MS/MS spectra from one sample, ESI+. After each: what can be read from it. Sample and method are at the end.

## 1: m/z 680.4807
m/z 57.0705,0.301 C4H9+; 327.0777,0.155 C18H16O4P+; 383.1412,0.362 C22H24O4P+; 384.1436,0.061; 439.2038,0.607 C26H32O4P+; 440.2076,0.166; 495.2662,1.000 C30H40O4P+; 496.2694,0.302; 551.3289,0.430 C34H48O4P+; 552.3320,0.168; 607.3917,0.412 C38H56O4P+; 608.3959,0.169; 663.4548,0.198 C42H64O4P+; 664.4583,0.113 C42H65O4P+•.
Call: Likely Tris(2,4-di-tert-butylphenyl)phosphate, CC(C)(C)c1ccc(OP(=O)(Oc2ccc(C(C)(C)C)cc2C(C)(C)C)Oc2ccc(C(C)(C)C)cc2C(C)(C)C)c(C(C)(C)C)c1 (C42H63O4P, [M+NH4]+). Class: Organic phosphoric acids and derivatives. (p = 0.86). RT 7.2 min.
Structure candidates for C42H63O4P [M+NH4]+, most likely first: 86% Tris(2,4-di-tert-butylphenyl)phosphate, CC(C)(C)c1ccc(OP(=O)(Oc2ccc(C(C)(C)C)cc2C(C)(C)C)Oc2ccc(C(C)(C)C)cc2C(C)(C)C)c(C(C)(C)C)c1; 14% not listed

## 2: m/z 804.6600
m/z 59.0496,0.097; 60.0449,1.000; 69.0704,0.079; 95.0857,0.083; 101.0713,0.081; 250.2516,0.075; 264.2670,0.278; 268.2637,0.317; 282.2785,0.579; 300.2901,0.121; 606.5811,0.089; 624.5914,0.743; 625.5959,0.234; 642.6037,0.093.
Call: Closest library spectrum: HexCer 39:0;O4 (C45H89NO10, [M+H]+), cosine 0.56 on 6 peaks; too weak to name it. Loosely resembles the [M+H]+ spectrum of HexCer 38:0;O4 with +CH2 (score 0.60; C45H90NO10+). Low-mass fragments fit 101.0713 C4H9N2O+, 95.0857 C7H11+, 69.0704 C5H9+, 60.0449 C2H6NO+, 59.0496 C3H7O+. RT 7.3 min.

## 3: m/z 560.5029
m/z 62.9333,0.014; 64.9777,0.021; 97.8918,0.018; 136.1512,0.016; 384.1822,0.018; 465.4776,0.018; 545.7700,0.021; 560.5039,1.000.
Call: Ion formula C34H67NNaO3+; adduct and structure open. Another ion of the same compound would help confirm this. RT 7.1 min.

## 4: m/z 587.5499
m/z 59.0497,0.006 C3H7O+; 74.0611,0.006; 81.0697,0.008 C6H9+; 89.0604,0.006; 95.0857,0.012 C7H11+; 141.0911,0.024 C8H13O2+; 149.1336,0.007 C11H17+; 161.1325,0.009 C12H17+; 175.1466,0.005; 363.6786,0.006; 397.3853,0.006; 398.3863,0.008; 514.1618,0.006; 587.5491,1.000 precursor.
Call: Tentatively N-[2-(hexadecanoylamino)ethyl]octadecanamide, CCCCCCCCCCCCCCCCCC(=O)NCCNC(=O)CCCCCCCCCCCCCCC or a related isomer (C36H72N2O2, [M+Na]+). Another ion of the same compound would help confirm this. (p = 0.61). RT 7.2 min.

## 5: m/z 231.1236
m/z 83.0606,0.175 C4H7N2+; 87.9771,0.138; 90.9767,0.094; 104.0084,0.114; 105.0034,0.039; 107.0603,0.078 C6H7N2+; 121.9725,0.043; 148.0870,0.171 C8H10N3+; 149.0712,0.303 C8H9N2O+; 150.0662,0.350 C7H8N3O+; 162.9978,0.165; 189.1140,0.167 C10H13N4+; 190.0974,0.268 C10H12N3O+; 231.1237,1.000 precursor.
Call: Tentative composition C12H15N4O+. The call may need more than this one scan. (p = 0.81). RT 7.2 min.

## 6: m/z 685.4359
m/z 55.9261,0.012; 57.0340,0.031 C3H5O+; 57.0705,0.021 C4H9+; 59.0496,0.183 C3H7O+; 71.0860,0.018 C5H11+; 73.0288,0.025; 81.0701,0.020 C6H9+; 87.0441,0.015; 89.0599,0.058; 91.0574,0.017; 101.0711,0.015; 115.0751,0.027; 117.0916,0.022; 685.4363,1.000 precursor.
Call: Likely Tris(2,4-di-tert-butylphenyl)phosphate, CC(C)(C)c1ccc(OP(=O)(Oc2ccc(C(C)(C)C)cc2C(C)(C)C)Oc2ccc(C(C)(C)C)cc2C(C)(C)C)c(C(C)(C)C)c1 (C42H63O4P, [M+Na]+). Class: Organic phosphoric acids and derivatives. Another ion of the same compound would help confirm this. (p = 0.80). RT 7.2 min.

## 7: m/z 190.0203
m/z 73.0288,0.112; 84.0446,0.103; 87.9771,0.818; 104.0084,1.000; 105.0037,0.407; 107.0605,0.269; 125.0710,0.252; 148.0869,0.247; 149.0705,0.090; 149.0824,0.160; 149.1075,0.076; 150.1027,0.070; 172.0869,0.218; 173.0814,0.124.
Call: Unassigned. RT 7.2 min.

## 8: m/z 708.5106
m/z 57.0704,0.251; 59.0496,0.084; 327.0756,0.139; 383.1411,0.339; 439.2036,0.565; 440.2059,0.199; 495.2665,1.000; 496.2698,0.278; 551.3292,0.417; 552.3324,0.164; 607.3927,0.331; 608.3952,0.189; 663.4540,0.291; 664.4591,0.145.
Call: Formula candidates: C37H76NO7P2+ (93% of fragment height). Precursor loses C2H7N to 663.4540. Low-mass fragments fit 59.0496 C3H7O+, 57.0704 C4H9+. RT 7.2 min.

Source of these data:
Sample origin: Homo sapiens
MS platform: Q Exactive
Extract: ethanol-water (9:1)
Method: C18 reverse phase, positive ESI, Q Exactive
Material: feces
Time: day 4
Accession: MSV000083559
